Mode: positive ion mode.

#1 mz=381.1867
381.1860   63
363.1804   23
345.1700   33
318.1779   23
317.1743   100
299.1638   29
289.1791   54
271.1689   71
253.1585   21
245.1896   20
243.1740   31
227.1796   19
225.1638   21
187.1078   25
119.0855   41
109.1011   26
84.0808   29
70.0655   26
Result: Low-mass fragments fit 119.0855 C9H11+, 109.1011 C8H13+, 84.0808 C5H10N+, 70.0655 C4H8N+. No formula scored well. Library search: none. RT 2.1 min.

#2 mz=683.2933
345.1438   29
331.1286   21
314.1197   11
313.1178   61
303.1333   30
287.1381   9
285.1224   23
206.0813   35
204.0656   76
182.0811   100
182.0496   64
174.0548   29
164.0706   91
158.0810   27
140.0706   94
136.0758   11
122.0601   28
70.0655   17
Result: Low-mass fragments fit 70.0655 C4H8N+. No formula scored well. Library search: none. RT 2.2 min.

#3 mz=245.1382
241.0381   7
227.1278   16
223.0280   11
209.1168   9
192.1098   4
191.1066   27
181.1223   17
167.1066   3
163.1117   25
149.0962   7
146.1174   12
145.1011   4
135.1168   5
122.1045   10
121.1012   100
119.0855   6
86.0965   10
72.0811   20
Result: Losses from the precursor: H2O to 227.1278, 3 H2O to 191.1066, CH2O2 + H2O to 181.1223. Low-mass fragments fit 86.0965 C5H12N+, 72.0811 C4H10N+. No formula scored well. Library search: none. RT 2.2 min.

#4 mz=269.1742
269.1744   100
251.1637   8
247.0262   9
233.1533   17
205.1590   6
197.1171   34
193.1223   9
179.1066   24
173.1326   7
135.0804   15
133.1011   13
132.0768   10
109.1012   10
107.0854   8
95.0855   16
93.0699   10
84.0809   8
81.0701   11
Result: Losses from the precursor: H2O to 251.1637, 2 H2O to 233.1533, CH2O2 + H2O to 205.1590. Low-mass fragments fit 109.1012 C8H13+, 107.0854 C8H11+, 95.0855 C7H11+, 93.0699 C7H9+, 84.0809 C5H10N+, 81.0701 C6H9+. No formula scored well. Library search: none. RT 2.2 min.

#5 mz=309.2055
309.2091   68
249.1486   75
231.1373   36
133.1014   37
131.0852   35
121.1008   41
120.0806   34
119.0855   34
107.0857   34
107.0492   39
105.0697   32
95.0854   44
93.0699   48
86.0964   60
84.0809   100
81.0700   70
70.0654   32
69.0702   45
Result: Low-mass fragments fit 131.0852 C10H11+, 120.0806 C8H10N+, 119.0855 C9H11+, 107.0857 C8H11+, 105.0697 C8H9+, 95.0854 C7H11+, 93.0699 C7H9+, 86.0964 C5H12N+, 84.0809 C5H10N+, 81.0700 C6H9+, 70.0654 C4H8N+, 69.0702 C5H9+. No formula scored well. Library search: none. RT 2.3 min.

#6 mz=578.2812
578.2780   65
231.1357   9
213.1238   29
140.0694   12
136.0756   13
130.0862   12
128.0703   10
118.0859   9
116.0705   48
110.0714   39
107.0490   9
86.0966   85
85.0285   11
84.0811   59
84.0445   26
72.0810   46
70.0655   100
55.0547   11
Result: Likely formula C25H41N5O9 ([M+Na]+, ion C25H41N5NaO9+). A better scan would help confirm this. Estimated probability 0.80. RT 2.3 min.
Peak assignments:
  578.2780: C25H41N5NaO9+ (precursor)
  231.1357: C13H20NaO2+
  140.0694: C5H8N4O+•
  136.0756: C8H10NO+
  130.0862: C6H12NO2+
  128.0703: C6H10NO2+
  118.0859: C5H12NO2+
  116.0705: C5H10NO2+
  110.0714: C5H8N3+
  107.0490: C7H7O+
  86.0966: C5H12N+
  85.0285: C4H5O2+
  84.0811: C5H10N+
  84.0445: C4H6NO+
  72.0810: C4H10N+
  70.0655: C4H8N+
  55.0547: C4H7+

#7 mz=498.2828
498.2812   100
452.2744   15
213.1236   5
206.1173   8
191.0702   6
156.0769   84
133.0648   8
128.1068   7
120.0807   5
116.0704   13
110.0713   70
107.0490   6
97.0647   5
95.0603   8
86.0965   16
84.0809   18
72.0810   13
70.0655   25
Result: Low-mass fragments fit 120.0807 C8H10N+, 116.0704 C5H10NO2+, 95.0603 C5H7N2+, 86.0965 C5H12N+, 84.0809 C5H10N+, 72.0810 C4H10N+, 70.0655 C4H8N+. Ranked ion formulas (unconfirmed): C24H40N3O8+ 0.18. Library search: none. RT 2.3 min.

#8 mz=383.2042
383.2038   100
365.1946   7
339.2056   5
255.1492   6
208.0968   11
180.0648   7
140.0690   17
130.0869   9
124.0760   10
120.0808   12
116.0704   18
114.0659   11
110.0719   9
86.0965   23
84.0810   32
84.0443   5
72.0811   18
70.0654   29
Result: Losses from the precursor: H2O to 365.1946. Low-mass fragments fit 130.0869 C6H12NO2+, 124.0760 C7H10NO+, 120.0808 C8H10N+, 116.0704 C5H10NO2+, 114.0659 C4H8N3O+, 86.0965 C5H12N+, 84.0810 C5H10N+, 84.0443 C4H6NO+, 72.0811 C4H10N+, 70.0654 C4H8N+. No formula scored well. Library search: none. RT 2.3 min.

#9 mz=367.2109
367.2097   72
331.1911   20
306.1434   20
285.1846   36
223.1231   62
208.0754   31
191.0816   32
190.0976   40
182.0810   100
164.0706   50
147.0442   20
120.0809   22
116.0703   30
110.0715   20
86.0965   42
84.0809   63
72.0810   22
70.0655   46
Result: Losses from the precursor: 2 H2O to 331.1911. Low-mass fragments fit 120.0809 C8H10N+, 116.0703 C5H10NO2+, 86.0965 C5H12N+, 84.0809 C5H10N+, 72.0810 C4H10N+, 70.0655 C4H8N+. Ranked ion formulas (unconfirmed): C21H27N4O2+ 0.24. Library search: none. RT 2.4 min.

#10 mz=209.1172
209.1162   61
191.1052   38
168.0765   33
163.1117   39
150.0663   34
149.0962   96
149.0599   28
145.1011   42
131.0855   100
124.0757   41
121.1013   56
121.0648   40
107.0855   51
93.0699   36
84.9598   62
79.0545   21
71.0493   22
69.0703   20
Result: Losses from the precursor: CH2O2 to 163.1117, C2H4O2 to 149.0962, CH2O2 + H2O to 145.1011. Low-mass fragments fit 145.1011 C11H13+, 131.0855 C10H11+, 107.0855 C8H11+, 93.0699 C7H9+, 79.0545 C6H7+, 69.0703 C5H9+. No formula scored well. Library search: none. RT 2.4 min.

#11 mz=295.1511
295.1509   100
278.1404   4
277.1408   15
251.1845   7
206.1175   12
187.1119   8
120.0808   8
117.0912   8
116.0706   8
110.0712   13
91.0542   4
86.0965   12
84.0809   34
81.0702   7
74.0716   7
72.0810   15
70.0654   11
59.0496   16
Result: Losses from the precursor: H2O to 277.1408. Low-mass fragments fit 120.0808 C8H10N+, 116.0706 C5H10NO2+, 91.0542 C7H7+, 86.0965 C5H12N+, 84.0809 C5H10N+, 81.0702 C6H9+, 74.0716 C2H8N3+, 72.0810 C4H10N+, 70.0654 C4H8N+, 59.0496 C3H7O+. Ranked ion formulas (unconfirmed): C12H19N6O3+ 0.18. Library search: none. RT 2.4 min.

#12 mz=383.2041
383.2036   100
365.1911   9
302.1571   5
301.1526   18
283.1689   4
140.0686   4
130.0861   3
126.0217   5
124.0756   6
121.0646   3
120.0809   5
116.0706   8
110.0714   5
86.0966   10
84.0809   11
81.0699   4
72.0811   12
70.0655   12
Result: Low-mass fragments fit 120.0809 C8H10N+, 116.0706 C5H10NO2+, 86.0966 C5H12N+, 84.0809 C5H10N+, 81.0699 C6H9+, 72.0811 C4H10N+, 70.0655 C4H8N+. No formula scored well. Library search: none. RT 2.5 min.

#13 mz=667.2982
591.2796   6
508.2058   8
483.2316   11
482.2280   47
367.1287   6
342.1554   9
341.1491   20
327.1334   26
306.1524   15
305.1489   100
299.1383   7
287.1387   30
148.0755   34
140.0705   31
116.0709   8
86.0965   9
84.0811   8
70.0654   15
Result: Likely formula C34H42N4O10 ([M+H]+, ion C34H43N4O10+). Estimated probability 0.76. RT 2.6 min.
Peak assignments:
  591.2796: C32H39N4O7+ (C2H4O3 lost)
  508.2058: C27H30N3O7+
  482.2280: C26H32N3O6+
  367.1287: C20H19N2O5+
  341.1491: C19H21N2O4+
  327.1334: C18H19N2O4+
  305.1489: C16H21N2O4+
  299.1383: C17H19N2O3+
  287.1387: C16H19N2O3+
  148.0755: C9H10NO+
  140.0705: C7H10NO2+
  116.0709: C5H10NO2+
  86.0965: C5H12N+
  84.0811: C5H10N+
  70.0654: C4H8N+
Ranked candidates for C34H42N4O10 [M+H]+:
  COC(=O)C1C(=O)c2c([nH]c(CC3NC(=O)C(C)=C3CCO)c2C)C1c1[nH]c(CC2NC(=O)C(C(O)CO)=C2C)c(C)c1CCC(=O)O (in silico), p=0.07
  Cc1c(C=O)[nH]c(Cc2[nH]c3c(c2C)C(=O)C(C(=O)O)C3c2[nH]c(CC3NC(=O)C(C(O)CO)C3C)c(C)c2CCC(=O)O)c1CCO (in silico), p=0.03
  none of these, p=0.90

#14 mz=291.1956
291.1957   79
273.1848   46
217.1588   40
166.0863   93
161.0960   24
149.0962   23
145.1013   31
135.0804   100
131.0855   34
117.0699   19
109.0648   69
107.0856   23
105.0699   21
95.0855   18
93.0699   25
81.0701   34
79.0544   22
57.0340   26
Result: Losses from the precursor: H2O to 273.1848. Low-mass fragments fit 145.1013 C11H13+, 131.0855 C10H11+, 117.0699 C9H9+, 107.0856 C8H11+, 105.0699 C8H9+, 95.0855 C7H11+, 93.0699 C7H9+, 81.0701 C6H9+, 79.0544 C6H7+, 57.0340 C3H5O+. No formula scored well. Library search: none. RT 2.6 min.

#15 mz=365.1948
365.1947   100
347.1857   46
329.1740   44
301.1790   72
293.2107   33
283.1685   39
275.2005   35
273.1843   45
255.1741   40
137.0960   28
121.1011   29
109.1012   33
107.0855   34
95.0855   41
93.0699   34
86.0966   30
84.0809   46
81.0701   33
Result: Losses from the precursor: H2O to 347.1857, 2 H2O to 329.1740, CH2O2 + H2O to 301.1790. Low-mass fragments fit 109.1012 C8H13+, 107.0855 C8H11+, 95.0855 C7H11+, 93.0699 C7H9+, 86.0966 C5H12N+, 84.0809 C5H10N+, 81.0701 C6H9+. No formula scored well. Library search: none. RT 2.6 min.

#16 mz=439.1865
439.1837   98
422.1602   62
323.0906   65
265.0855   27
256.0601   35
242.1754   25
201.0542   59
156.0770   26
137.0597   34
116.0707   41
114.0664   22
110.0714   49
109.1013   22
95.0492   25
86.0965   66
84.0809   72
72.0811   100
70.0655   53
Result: Likely formula C24H26N2O6 ([M+H]+, ion C24H27N2O6+). A better scan would help confirm this. Estimated probability 0.79. RT 2.7 min.
Peak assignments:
  439.1837: C24H27N2O6+ (precursor)
  422.1602: C24H24NO6+ (NH3 lost)
  323.0906: C19H15O5+
  265.0855: C17H13O3+
  256.0601: C14H10NO4+
  201.0542: C12H9O3+
  137.0597: C8H9O2+
  116.0707: C5H10NO2+
  109.1013: C8H13+
  95.0492: C6H7O+
  86.0965: C5H12N+
  84.0809: C5H10N+
  72.0811: C4H10N+
  70.0655: C4H8N+

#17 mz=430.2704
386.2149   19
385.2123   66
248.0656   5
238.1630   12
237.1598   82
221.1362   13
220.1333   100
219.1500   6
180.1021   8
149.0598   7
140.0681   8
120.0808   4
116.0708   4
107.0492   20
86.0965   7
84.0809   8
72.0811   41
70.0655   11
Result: Losses from the precursor: C2H7N to 385.2123. Low-mass fragments fit 86.0965 C5H12N+, 84.0809 C5H10N+, 72.0811 C4H10N+, 70.0655 C4H8N+. Ranked ion formulas (unconfirmed): C24H36N3O4+ 0.17. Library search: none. RT 2.7 min.

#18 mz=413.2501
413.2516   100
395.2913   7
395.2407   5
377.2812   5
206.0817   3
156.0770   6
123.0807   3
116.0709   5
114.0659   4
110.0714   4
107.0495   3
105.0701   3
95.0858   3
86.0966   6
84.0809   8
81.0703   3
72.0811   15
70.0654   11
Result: Losses from the precursor: H2O to 395.2407. Low-mass fragments fit 123.0807 C8H11O+, 116.0709 C5H10NO2+, 114.0659 C4H8N3O+, 107.0495 C7H7O+, 105.0701 C8H9+, 95.0858 C7H11+, 86.0966 C5H12N+, 84.0809 C5H10N+, 81.0703 C6H9+, 72.0811 C4H10N+, 70.0654 C4H8N+. Ranked ion formulas (unconfirmed): C18H33N6O5+ 0.22. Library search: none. RT 2.7 min.

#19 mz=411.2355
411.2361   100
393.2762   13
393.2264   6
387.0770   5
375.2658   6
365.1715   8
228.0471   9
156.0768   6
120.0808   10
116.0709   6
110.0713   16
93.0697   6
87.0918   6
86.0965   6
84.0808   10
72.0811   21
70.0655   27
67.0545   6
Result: Losses from the precursor: H2O to 393.2264. Low-mass fragments fit 120.0808 C8H10N+, 116.0709 C5H10NO2+, 93.0697 C7H9+, 87.0918 C4H11N2+, 86.0965 C5H12N+, 84.0808 C5H10N+, 72.0811 C4H10N+, 70.0655 C4H8N+, 67.0545 C5H7+. Ranked ion formulas (unconfirmed): C18H31N6O5+ 0.11. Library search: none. RT 2.8 min.

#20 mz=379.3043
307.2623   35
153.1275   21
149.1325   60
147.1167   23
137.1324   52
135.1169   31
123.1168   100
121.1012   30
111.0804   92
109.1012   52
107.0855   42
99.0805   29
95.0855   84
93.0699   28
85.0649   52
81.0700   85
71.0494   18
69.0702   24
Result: Low-mass fragments fit 149.1325 C11H17+, 147.1167 C11H15+, 137.1324 C10H17+, 135.1169 C10H15+, 123.1168 C9H15+, 109.1012 C8H13+, 107.0855 C8H11+, 95.0855 C7H11+, 93.0699 C7H9+, 81.0700 C6H9+, 71.0494 C4H7O+, 69.0702 C5H9+. No formula scored well. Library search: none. RT 2.8 min.

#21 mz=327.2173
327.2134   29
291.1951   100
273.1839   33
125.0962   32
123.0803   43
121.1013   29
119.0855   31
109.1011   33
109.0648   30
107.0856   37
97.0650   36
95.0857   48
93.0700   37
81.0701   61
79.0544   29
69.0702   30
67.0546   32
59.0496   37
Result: Losses from the precursor: 2 H2O to 291.1951. Low-mass fragments fit 119.0855 C9H11+, 109.1011 C8H13+, 107.0856 C8H11+, 97.0650 C6H9O+, 95.0857 C7H11+, 93.0700 C7H9+, 81.0701 C6H9+, 79.0544 C6H7+, 69.0702 C5H9+, 67.0546 C5H7+, 59.0496 C3H7O+. No formula scored well. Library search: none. RT 2.9 min.

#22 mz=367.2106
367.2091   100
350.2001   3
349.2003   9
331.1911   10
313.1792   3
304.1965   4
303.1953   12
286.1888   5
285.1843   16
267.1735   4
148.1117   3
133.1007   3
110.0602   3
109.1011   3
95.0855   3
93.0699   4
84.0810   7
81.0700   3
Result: Losses from the precursor: H2O to 349.2003, 2 H2O to 331.1911, 3 H2O to 313.1792, CH2O2 + H2O to 303.1953. Low-mass fragments fit 148.1117 C10H14N+, 109.1011 C8H13+, 95.0855 C7H11+, 93.0699 C7H9+, 84.0810 C5H10N+, 81.0700 C6H9+. No formula scored well. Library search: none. RT 2.9 min.

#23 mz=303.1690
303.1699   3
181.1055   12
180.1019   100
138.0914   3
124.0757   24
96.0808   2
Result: Tentative composition C17H23N2O3+. Possibly formed in the source. Estimated probability 0.53. RT 3.0 min.
Peak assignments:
  303.1699: C17H23N2O3+ (precursor)
  180.1019: C10H14NO2+
  124.0757: C7H10NO+

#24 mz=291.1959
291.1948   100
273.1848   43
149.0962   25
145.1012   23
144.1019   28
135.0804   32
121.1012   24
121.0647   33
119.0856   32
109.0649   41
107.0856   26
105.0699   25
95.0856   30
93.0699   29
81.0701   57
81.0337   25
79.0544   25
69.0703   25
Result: Losses from the precursor: H2O to 273.1848. Low-mass fragments fit 145.1012 C11H13+, 119.0856 C9H11+, 107.0856 C8H11+, 105.0699 C8H9+, 95.0856 C7H11+, 93.0699 C7H9+, 81.0701 C6H9+, 81.0337 C5H5O+, 79.0544 C6H7+, 69.0703 C5H9+. No formula scored well. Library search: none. RT 3.0 min.

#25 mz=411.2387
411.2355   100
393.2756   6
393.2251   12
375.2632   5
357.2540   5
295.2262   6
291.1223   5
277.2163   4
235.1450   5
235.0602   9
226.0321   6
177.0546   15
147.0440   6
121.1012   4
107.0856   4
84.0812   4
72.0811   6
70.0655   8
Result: Losses from the precursor: HCl to 375.2632. Low-mass fragments fit 107.0856 C8H11+, 84.0812 C5H10N+, 72.0811 C4H10N+, 70.0655 C4H8N+. No formula scored well. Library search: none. RT 3.0 min.

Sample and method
Sample origin: Mus musculus
Acquired on: Q Exactive
Study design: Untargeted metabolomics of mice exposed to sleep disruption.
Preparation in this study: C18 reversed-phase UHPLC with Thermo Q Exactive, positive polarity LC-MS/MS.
Strain: C57BL/6N
Method: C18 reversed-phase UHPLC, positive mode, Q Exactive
Treatment: sleep disruption (group not specified)
Data set: ONR MouseStudy
